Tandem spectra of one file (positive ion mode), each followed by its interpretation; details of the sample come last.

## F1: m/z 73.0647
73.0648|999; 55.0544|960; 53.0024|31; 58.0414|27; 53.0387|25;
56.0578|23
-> Ion C4H9O+, likely [M+H]+ of C4H8O; structure open. Class: Organooxygen compounds. tR 1306 s.
Annotated peaks: m/z 55.0544 C4H7+ loss of H2O; m/z 73.0648 C4H9O+ precursor
Chance of each structure for C4H8O [M+H]+: Butanone, CCC(C)=O (47%); 2-methylpropanal, CC(C)C=O (11%); none of these (42%)

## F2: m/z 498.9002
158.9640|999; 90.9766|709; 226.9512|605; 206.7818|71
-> Likely salt cluster ion: C7H3O10F6Na6+. tR 1310 s.

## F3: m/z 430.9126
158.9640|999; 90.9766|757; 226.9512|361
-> Reads as inorganic or metal-containing ion. tR 1311 s.

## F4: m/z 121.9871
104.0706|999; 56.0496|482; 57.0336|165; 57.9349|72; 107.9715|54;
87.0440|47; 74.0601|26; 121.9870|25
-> Reads as inorganic or metal-containing ion. This scan alone may not settle the call. tR 1316 s.

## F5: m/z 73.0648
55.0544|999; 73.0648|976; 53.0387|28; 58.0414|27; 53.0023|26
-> Ion C4H9O+, likely [M+H]+ of C4H8O; structure open. Class: Organooxygen compounds. tR 1317 s.
Annotated peaks: m/z 55.0544 C4H7+ loss of H2O; m/z 73.0648 C4H9O+ precursor
Chance of each structure for C4H8O [M+H]+: Butanone, CCC(C)=O (47%); 2-methylpropanal, CC(C)C=O (11%); none of these (42%)

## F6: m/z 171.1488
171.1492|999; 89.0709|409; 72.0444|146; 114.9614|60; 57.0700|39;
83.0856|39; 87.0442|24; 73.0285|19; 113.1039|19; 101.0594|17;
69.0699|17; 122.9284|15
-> [M+H]+ of C9H18N2O, probably 3-Cyclohexyl-1,1-dimethylurea, CN(C)C(=O)NC1CCCCC1. tR 1318 s.
Annotated peaks: m/z 57.0700 C4H9+ loss of C5H10N2O; m/z 69.0699 C5H9+ loss of C4H10N2O; m/z 72.0444 C3H6NO+ loss of C6H13N; m/z 83.0856 C6H11+ from *C1CCCCC1; m/z 89.0709 C3H9N2O+ loss of C6H10; m/z 171.1492 C9H19N2O+ precursor
Chance of each structure for C9H18N2O [M+H]+: 3-Cyclohexyl-1,1-dimethylurea, CN(C)C(=O)NC1CCCCC1 (73%); none of these (27%)

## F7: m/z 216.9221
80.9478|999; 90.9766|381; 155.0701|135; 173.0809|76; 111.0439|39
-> Likely salt cluster ion: C2H2O4ClNa4+. tR 1322 s.

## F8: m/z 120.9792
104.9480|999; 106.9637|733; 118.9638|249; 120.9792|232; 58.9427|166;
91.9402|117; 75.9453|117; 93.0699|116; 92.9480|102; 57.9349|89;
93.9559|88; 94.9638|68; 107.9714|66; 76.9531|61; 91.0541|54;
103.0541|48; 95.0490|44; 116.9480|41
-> Reads as inorganic or metal-containing ion. tR 1325 s.

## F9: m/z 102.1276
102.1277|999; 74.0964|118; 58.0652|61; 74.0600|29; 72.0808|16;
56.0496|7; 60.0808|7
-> [M+H]+ of C6H15N, probably Triethylamine, CCN(CC)CC. Class: Organonitrogen compounds. tR 1327 s.
Annotated peaks: m/z 58.0652 C3H8N+ loss of C3H8; m/z 60.0808 C3H10N+ loss of C3H6; m/z 72.0808 C4H10N+ loss of C2H6; m/z 74.0964 C4H12N+ loss of C2H4; m/z 102.1277 C6H16N+ precursor
Chance of each structure for C6H15N [M+H]+: Triethylamine, CCN(CC)CC (77%); none of these (23%)

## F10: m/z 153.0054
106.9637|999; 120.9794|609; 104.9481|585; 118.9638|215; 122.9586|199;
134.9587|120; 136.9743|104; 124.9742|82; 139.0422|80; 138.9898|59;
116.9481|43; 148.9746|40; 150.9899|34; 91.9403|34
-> Reads as inorganic or metal-containing ion. tR 1327 s.

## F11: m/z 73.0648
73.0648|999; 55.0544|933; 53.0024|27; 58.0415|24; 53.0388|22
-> Ion C4H9O+, likely [M+H]+ of C4H8O; structure open. Class: Organooxygen compounds. tR 1328 s.
Annotated peaks: m/z 55.0544 C4H7+ loss of H2O; m/z 73.0648 C4H9O+ precursor
Chance of each structure for C4H8O [M+H]+: Butanone, CCC(C)=O (47%); 2-methylpropanal, CC(C)C=O (11%); none of these (42%)

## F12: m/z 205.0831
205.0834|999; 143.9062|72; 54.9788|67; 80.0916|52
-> Best ion formula, uncertain: C10H14NaO3+. tR 1330 s.

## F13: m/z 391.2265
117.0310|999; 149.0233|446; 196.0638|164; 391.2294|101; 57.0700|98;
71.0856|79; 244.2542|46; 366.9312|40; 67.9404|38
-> Small ions: 71.0856 C5H11+, 57.0700 C4H9+. tR 1331 s.

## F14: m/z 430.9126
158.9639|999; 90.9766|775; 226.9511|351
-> Reads as inorganic or metal-containing ion. tR 1332 s.

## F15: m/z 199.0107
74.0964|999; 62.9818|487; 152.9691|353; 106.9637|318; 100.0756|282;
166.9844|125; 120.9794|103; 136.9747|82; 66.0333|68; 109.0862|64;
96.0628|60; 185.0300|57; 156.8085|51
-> Reads as inorganic or metal-containing ion. tR 1332 s.

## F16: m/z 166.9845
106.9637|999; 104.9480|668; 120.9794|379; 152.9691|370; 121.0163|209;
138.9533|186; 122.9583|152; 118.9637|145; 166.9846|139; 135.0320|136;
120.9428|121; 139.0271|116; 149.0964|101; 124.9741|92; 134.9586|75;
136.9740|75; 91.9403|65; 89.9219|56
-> Reads as inorganic or metal-containing ion. tR 1333 s.

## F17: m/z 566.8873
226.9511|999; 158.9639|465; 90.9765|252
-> Reads as inorganic or metal-containing ion. tR 1334 s.

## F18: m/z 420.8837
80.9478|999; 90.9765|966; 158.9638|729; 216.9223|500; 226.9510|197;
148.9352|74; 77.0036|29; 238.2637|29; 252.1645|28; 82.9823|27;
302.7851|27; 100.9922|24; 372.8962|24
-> Reads as inorganic or metal-containing ion. tR 1334 s.

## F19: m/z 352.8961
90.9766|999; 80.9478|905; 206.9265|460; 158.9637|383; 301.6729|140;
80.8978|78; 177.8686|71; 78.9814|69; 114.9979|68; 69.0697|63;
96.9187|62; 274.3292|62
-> Reads as inorganic or metal-containing ion. tR 1335 s.

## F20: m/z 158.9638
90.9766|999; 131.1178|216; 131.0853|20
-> Reads as inorganic or metal-containing ion. This scan alone may not settle the call. tR 1337 s.

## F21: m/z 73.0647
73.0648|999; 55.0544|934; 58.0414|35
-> Ion C4H9O+, likely [M+H]+ of C4H8O; structure open. Class: Organooxygen compounds. tR 1339 s.
Annotated peaks: m/z 55.0544 C4H7+ loss of H2O; m/z 73.0648 C4H9O+ precursor
Chance of each structure for C4H8O [M+H]+: Butanone, CCC(C)=O (47%); 2-methylpropanal, CC(C)C=O (11%); none of these (42%)

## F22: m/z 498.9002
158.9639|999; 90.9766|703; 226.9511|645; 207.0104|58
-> Likely salt cluster ion: C7H3O10F6Na6+. tR 1342 s.

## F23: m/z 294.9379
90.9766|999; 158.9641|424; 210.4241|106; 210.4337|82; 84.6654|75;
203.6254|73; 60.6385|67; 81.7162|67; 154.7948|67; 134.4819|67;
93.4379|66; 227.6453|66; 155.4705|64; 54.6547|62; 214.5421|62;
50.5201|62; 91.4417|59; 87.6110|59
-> Reads as inorganic or metal-containing ion. This scan alone may not settle the call. tR 1344 s.

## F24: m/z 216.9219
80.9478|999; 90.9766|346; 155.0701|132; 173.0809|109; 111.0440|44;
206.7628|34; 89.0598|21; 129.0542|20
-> Likely salt cluster ion: C2H2O4ClNa4+. tR 1344 s.

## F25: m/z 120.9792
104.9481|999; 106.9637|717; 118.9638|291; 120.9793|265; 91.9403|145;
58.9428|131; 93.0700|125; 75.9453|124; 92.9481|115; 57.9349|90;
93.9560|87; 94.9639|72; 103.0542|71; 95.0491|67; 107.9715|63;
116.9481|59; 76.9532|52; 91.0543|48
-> Reads as inorganic or metal-containing ion. tR 1347 s.

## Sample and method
Acquired on: Q Exactive HF
Study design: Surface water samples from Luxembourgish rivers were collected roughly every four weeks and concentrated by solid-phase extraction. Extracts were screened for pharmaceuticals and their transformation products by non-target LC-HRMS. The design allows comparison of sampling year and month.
Setting: river, Luxembourg monitoring
Material: river surface water
Method: LC-HRMS Q Exactive HF, positive mode
Extract: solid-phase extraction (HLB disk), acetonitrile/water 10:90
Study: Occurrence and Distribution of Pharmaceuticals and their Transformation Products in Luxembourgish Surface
